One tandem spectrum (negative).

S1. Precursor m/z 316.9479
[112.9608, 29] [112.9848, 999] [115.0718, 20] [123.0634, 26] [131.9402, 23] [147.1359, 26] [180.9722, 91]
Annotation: Reads as salt cluster ion (C5HO6F6Na2-). Elutes at 2.5 min. CE 57.

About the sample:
Mass spectrometer: Thermo Q Exactive HF hybrid Orbitrap
Medium: Brain Heart Infusion
Treatment: Clotrimazole
Run type: medium control
Material: bacterial growth medium
Dose: 20 µM
Sample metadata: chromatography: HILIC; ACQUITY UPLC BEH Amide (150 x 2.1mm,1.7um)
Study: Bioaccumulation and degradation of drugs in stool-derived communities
